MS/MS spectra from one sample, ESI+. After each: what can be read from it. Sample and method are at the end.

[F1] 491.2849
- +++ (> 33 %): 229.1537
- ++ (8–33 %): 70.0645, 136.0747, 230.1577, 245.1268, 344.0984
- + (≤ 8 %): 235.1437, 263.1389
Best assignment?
Tentatively tyrosyl-l-valyl-l-prolyl-l-leucine, CC(C)CC(NC(=O)C1CCCN1C(=O)C(NC(=O)C(N)Cc1ccc(O)cc1)C(C)C)C(=O)O or a related isomer (C25H38N4O6, [M+H]+). Confidence 0.52. Retention time: 4.9 min.
Peak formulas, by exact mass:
70.0645 C4H8N+
136.0747 C8H10NO+
229.1537 C11H21N2O3+
235.1437 C13H19N2O2+
245.1268 C14H17N2O2+
Candidates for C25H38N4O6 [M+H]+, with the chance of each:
tyrosyl-l-valyl-l-prolyl-l-leucine, CC(C)CC(NC(=O)C1CCCN1C(=O)C(NC(=O)C(N)Cc1ccc(O)cc1)C(C)C)C(=O)O, p=0.39
CCC(C)C(NC(=O)C1CCCN1C(=O)C(NC(=O)C(N)Cc1ccc(O)cc1)C(C)C)C(=O)O (in silico), p=0.04
other, p=0.57

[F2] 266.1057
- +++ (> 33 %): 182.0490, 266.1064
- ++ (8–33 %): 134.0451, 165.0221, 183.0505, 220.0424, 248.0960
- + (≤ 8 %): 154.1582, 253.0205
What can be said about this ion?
[M+H]+ of C11H15N5OS, probably CSc1nc(NCC=C(C)CO)c2[nH]cnc2n1. Confidence 0.72. Retention time: 5.0 min.
Peak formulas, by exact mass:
134.0451 C5H4N5+
165.0221 C6H5N4S+ (*c1nc(SC)nc2nc[nH]c12)
182.0490 C6H8N5S+ (*Nc1nc(SC)nc2nc[nH]c12)
248.0960 C11H14N5S+
266.1064 C11H16N5OS+ precursor
Candidates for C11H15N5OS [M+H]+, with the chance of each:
CSc1nc(NCC=C(C)CO)c2[nH]cnc2n1, p=0.72
other, p=0.28

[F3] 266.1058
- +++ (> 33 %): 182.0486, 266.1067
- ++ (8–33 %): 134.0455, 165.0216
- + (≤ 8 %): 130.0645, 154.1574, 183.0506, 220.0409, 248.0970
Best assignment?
[M+H]+ of C11H15N5OS, probably CSc1nc(NCC=C(C)CO)c2[nH]cnc2n1. Confidence 0.73. Retention time: 5.1 min.
Peak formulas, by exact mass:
130.0645 C9H8N+
134.0455 C5H4N5+
165.0216 C6H5N4S+ (*c1nc(SC)nc2nc[nH]c12)
182.0486 C6H8N5S+ (*Nc1nc(SC)nc2nc[nH]c12)
248.0970 C11H14N5S+
266.1067 C11H16N5OS+ precursor
Candidates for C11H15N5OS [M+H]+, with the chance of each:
CSc1nc(NCC=C(C)CO)c2[nH]cnc2n1, p=0.73
other, p=0.27

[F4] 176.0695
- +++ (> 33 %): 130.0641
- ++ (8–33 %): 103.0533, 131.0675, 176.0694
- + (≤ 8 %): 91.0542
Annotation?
[M+H]+ of C10H9NO2, probably Indole-3-acetic acid, O=C(O)Cc1c[nH]c2ccccc12. Confidence 0.71. Retention time: 5.1 min.
Peak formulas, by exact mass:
103.0533 C8H7+
130.0641 C9H8N+ indolylmethyl (quinolinium)
176.0694 C10H10NO2+ precursor
Candidates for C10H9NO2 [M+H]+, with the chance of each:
Indole-3-acetic acid, O=C(O)Cc1c[nH]c2ccccc12, p=0.71
other, p=0.29

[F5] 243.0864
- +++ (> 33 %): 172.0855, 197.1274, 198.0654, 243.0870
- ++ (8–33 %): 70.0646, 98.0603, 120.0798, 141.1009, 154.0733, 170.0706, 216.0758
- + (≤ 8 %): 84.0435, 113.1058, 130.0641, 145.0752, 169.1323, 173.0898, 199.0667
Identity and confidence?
C12H10N4O2, seen as [M+H]+; assigned to lumichrome, Cc1cc2nc3[nH]c(=O)[nH]c(=O)c3nc2cc1C. Retention time: 5.2 min.

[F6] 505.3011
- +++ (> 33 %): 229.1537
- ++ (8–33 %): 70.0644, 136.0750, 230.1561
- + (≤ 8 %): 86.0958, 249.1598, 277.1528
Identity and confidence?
Tentatively CCC(C)C(NC(=O)C1CCCN1C(=O)C(NC(=O)C(N)Cc1ccc(O)cc1)C(C)CC)C(=O)O or a related isomer (C26H40N4O6, [M+H]+). Confidence 0.53. Retention time: 5.3 min.
Peak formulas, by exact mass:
70.0644 C4H8N+
86.0958 C5H12N+
136.0750 C8H10NO+
229.1537 C11H21N2O3+
249.1598 C14H21N2O2+

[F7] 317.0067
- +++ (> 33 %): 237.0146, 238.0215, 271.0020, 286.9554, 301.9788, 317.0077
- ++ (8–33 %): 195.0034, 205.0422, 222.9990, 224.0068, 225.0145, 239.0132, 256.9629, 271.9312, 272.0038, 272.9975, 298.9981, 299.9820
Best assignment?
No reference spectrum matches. Formula: undetermined. Losses from the precursor: NH3 to 299.9820, H2O to 298.9981, CH2O2 to 271.0020. Retention time: 5.8 min.

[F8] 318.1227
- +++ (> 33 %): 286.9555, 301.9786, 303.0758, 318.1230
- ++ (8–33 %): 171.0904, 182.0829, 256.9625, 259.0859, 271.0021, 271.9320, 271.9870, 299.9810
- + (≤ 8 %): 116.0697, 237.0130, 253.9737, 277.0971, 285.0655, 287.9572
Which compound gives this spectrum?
Likely metal adduct ion. Confidence 0.56. Retention time: 5.9 min.

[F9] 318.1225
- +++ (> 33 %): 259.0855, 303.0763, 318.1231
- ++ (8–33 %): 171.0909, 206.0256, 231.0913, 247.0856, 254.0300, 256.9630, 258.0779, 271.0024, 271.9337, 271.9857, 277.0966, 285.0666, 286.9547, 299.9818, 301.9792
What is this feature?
Likely metal adduct ion. Confidence 0.56. Retention time: 5.9 min.

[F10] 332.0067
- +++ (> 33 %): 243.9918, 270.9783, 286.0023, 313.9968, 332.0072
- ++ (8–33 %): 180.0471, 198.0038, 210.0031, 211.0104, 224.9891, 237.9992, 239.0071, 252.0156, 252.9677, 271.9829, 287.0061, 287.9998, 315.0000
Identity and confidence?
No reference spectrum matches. Ranked ion formulas (unconfirmed): C11H10NO9S+, score 0.12. Losses from the precursor: H2O to 313.9968, CH2O2 to 286.0023. Retention time: 6.1 min.

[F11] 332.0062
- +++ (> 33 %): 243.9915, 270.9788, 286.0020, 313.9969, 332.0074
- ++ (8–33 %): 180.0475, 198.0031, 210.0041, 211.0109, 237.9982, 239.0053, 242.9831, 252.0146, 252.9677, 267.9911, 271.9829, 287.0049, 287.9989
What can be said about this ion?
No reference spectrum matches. Formula: undetermined. Losses from the precursor: H2O to 313.9969, CH2O2 to 286.0020, CH2O2 + H2O to 267.9911. Retention time: 6.2 min.

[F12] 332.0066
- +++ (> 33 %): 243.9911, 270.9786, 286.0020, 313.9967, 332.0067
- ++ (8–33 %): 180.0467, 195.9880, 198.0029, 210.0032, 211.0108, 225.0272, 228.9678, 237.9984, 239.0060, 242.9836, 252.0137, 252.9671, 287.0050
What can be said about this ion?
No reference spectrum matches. Ranked ion formulas (unconfirmed): C11H10NO9S+, score 0.10. Losses from the precursor: H2O to 313.9967, CH2O2 to 286.0020. Retention time: 6.2 min.

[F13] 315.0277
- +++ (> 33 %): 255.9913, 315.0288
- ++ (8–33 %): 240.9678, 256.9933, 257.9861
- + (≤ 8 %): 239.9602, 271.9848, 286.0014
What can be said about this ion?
Ion formula probably C12H15N2O2S3+. This ion alone may not settle the call. Confidence 0.78. Retention time: 6.4 min.
Peak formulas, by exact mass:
239.9602 C9H6NOS3+
255.9913 C10H10NOS3+
271.9848 C10H10NO2S3+
286.0014 C11H12NO2S3+
315.0288 C12H15N2O2S3+ precursor

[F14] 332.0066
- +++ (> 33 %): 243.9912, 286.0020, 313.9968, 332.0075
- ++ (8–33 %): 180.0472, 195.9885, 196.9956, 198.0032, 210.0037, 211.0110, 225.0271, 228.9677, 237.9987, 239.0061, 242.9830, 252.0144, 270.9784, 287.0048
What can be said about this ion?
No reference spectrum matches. Ranked ion formulas (unconfirmed): C11H10NO9S+, score 0.12. Losses from the precursor: H2O to 313.9968, CH2O2 to 286.0020. Retention time: 6.4 min.

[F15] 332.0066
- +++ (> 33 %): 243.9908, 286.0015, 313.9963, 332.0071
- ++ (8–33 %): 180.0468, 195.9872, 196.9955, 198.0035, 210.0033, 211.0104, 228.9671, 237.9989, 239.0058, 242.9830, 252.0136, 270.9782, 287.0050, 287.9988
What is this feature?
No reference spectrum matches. Ranked ion formulas (unconfirmed): C11H10NO9S+, score 0.10. Losses from the precursor: H2O to 313.9963, CH2O2 to 286.0015. Retention time: 6.4 min.

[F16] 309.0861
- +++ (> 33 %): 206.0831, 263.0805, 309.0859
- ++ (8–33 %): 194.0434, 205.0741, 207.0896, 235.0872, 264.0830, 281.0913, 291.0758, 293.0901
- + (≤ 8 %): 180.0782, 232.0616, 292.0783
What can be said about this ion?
[M+H]+ of C17H12N2O4, probably Flazin, O=C(O)c1cc2c([nH]c3ccccc32)c(-c2ccc(CO)o2)n1. Confidence 0.80. Retention time: 6.4 min.
Peak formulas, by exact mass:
180.0782 C13H10N+
194.0434 C9H8NO4+
205.0741 C14H9N2+
207.0896 C14H11N2+
235.0872 C15H11N2O+
263.0805 C16H11N2O2+
281.0913 C16H13N2O3+
291.0758 C17H11N2O3+
309.0859 C17H13N2O4+ precursor
Candidates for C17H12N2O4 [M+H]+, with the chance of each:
Flazin, O=C(O)c1cc2c([nH]c3ccccc32)c(-c2ccc(CO)o2)n1, p=0.80
other, p=0.20

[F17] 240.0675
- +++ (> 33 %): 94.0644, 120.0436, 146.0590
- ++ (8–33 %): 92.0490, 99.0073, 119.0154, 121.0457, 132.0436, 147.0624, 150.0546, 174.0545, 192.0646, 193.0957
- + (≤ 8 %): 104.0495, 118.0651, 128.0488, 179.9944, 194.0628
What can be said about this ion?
Tentatively Thiobutacin, CSC(CC(=O)c1ccccc1N)C(=O)O (C11H13NO3S, [M+H]+). Confidence 0.69. Retention time: 6.5 min.
Peak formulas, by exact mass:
92.0490 C6H6N+
94.0644 C6H8N+
99.0073 C4H3O3+
104.0495 C7H6N+
118.0651 C8H8N+
119.0154 C4H7O2S+
120.0436 C7H6NO+
128.0488 C9H6N+
132.0436 C8H6NO+
146.0590 C9H8NO+
150.0546 C8H8NO2+
174.0545 C10H8NO2+
192.0646 C10H10NO3+
194.0628 C10H12NOS+
Candidates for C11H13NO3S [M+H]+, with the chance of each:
Thiobutacin, CSC(CC(=O)c1ccccc1N)C(=O)O, p=0.69
4-anilino-2-methylsulfanyl-4-oxobutanoic acid, CSC(CC(=O)Nc1ccccc1)C(=O)O, p=0.06
other, p=0.25

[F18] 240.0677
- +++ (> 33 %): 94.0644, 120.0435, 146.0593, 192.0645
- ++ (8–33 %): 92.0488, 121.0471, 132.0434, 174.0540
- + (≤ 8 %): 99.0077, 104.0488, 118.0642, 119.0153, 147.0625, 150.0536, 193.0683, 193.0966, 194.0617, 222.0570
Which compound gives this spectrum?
Tentatively Thiobutacin, CSC(CC(=O)c1ccccc1N)C(=O)O (C11H13NO3S, [M+H]+). Confidence 0.69. Retention time: 6.5 min.
Peak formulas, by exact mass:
92.0488 C6H6N+
94.0644 C6H8N+
99.0077 C4H3O3+
104.0488 C7H6N+
118.0642 C8H8N+
119.0153 C4H7O2S+
120.0435 C7H6NO+
132.0434 C8H6NO+
146.0593 C9H8NO+
150.0536 C8H8NO2+
174.0540 C10H8NO2+
192.0645 C10H10NO3+
194.0617 C10H12NOS+
Candidates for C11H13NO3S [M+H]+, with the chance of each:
Thiobutacin, CSC(CC(=O)c1ccccc1N)C(=O)O, p=0.69
4-anilino-2-methylsulfanyl-4-oxobutanoic acid, CSC(CC(=O)Nc1ccccc1)C(=O)O, p=0.06
other, p=0.25

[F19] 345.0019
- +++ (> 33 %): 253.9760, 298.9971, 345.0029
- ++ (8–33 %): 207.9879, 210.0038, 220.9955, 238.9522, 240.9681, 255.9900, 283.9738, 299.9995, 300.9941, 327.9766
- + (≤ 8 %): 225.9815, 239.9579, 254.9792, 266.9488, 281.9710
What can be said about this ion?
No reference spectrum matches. Formula: undetermined. Losses from the precursor: NH3 to 327.9766, CH2O2 to 298.9971. Retention time: 6.5 min.

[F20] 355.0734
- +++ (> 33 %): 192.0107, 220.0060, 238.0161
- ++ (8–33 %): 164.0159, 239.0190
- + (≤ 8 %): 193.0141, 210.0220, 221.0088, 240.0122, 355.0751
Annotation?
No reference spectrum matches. Ranked ion formulas (unconfirmed): C18H15N2O4S+, score 0.43; C12H16N2NaO9+, score 0.08. Retention time: 6.6 min.

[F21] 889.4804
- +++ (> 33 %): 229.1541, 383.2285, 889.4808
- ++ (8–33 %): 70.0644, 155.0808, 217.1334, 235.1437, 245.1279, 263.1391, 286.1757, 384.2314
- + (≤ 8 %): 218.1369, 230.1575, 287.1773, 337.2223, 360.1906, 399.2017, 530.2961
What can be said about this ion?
Tentatively CCC(C)C(NC(=O)C1CCCN1C(=O)CNC(=O)C1CCCN1C(=O)C(Cc1ccccc1)NC(=O)C1CCCN1C(=O)C(Cc1ccc(O)cc1)NC(=O)C(N)C(C)C)C(=O)O or a related isomer (C46H64N8O10, [M+H]+). Confidence 0.51. Retention time: 6.6 min.
Peak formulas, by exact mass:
70.0644 C4H8N+
155.0808 C7H11N2O2+
217.1334 C13H17N2O+
229.1541 C11H21N2O3+
235.1437 C13H19N2O2+
889.4808 C46H65N8O10+ precursor
Candidates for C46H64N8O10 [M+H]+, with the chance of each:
CCC(C)C(NC(=O)C1CCCN1C(=O)CNC(=O)C1CCCN1C(=O)C(Cc1ccccc1)NC(=O)C1CCCN1C(=O)C(Cc1ccc(O)cc1)NC(=O)C(N)C(C)C)C(=O)O, p=0.20
CCC(C)C(NC(=O)C1CCCN1C(=O)CNC(=O)C1CCCN1C(=O)C(Cc1ccccc1)NC(=O)C1CCCN1C(=O)C(NC(=O)C(N)Cc1ccc(O)cc1)C(C)C)C(=O)O (in silico), p=0.03
other, p=0.77

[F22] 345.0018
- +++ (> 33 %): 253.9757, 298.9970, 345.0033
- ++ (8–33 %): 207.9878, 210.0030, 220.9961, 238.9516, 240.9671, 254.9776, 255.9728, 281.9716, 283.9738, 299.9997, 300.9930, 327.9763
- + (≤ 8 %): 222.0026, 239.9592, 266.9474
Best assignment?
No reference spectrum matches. Ranked ion formulas (unconfirmed): C10H13BrF3N2O3+, score 0.30. Losses from the precursor: NH3 to 327.9763, CH2O2 to 298.9970. Retention time: 6.6 min.

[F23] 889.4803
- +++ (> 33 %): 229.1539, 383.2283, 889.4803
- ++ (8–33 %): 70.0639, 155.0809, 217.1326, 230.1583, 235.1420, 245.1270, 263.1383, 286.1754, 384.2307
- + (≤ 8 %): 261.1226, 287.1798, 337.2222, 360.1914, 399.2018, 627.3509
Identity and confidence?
Tentatively CCC(C)C(NC(=O)C1CCCN1C(=O)CNC(=O)C1CCCN1C(=O)C(Cc1ccccc1)NC(=O)C1CCCN1C(=O)C(Cc1ccc(O)cc1)NC(=O)C(N)C(C)C)C(=O)O or a related isomer (C46H64N8O10, [M+H]+). Confidence 0.51. Retention time: 6.6 min.
Peak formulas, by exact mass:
70.0639 C4H8N+
155.0809 C7H11N2O2+
217.1326 C13H17N2O+
229.1539 C11H21N2O3+
245.1270 C14H17N2O2+
263.1383 C14H19N2O3+
889.4803 C46H65N8O10+ precursor
Candidates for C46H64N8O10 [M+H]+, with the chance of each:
CCC(C)C(NC(=O)C1CCCN1C(=O)CNC(=O)C1CCCN1C(=O)C(Cc1ccccc1)NC(=O)C1CCCN1C(=O)C(Cc1ccc(O)cc1)NC(=O)C(N)C(C)C)C(=O)O, p=0.20
CCC(C)C(NC(=O)C1CCCN1C(=O)CNC(=O)C1CCCN1C(=O)C(Cc1ccccc1)NC(=O)C1CCCN1C(=O)C(NC(=O)C(N)Cc1ccc(O)cc1)C(C)C)C(=O)O (in silico), p=0.03
other, p=0.77

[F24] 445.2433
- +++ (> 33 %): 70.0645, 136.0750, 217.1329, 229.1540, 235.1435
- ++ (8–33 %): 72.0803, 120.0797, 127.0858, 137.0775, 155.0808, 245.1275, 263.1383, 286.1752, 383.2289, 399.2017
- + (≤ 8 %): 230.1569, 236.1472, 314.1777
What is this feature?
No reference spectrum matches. Ranked ion formulas (unconfirmed): C23H33N4O5+, score 0.08. By mass alone: 72.0803 C4H10N+, 70.0645 C4H8N+. Commonly read as 70.0645 (proline immonium), though other structures fit. Retention time: 6.6 min.

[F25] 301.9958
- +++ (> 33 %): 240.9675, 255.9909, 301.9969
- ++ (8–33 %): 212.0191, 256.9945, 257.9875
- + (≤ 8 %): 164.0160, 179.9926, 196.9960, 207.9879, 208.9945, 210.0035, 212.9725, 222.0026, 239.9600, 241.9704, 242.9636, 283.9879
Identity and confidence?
Likely metal adduct ion. Confidence 0.57. Retention time: 6.7 min.

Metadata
Organism: Burkholderia
Instrument: impact
This injection: time: 48 h; strain: Burkholderia cenocepacia J2315; extract: ethyl acetate; medium: LB
Study: Burkholderia trimethoprim LB
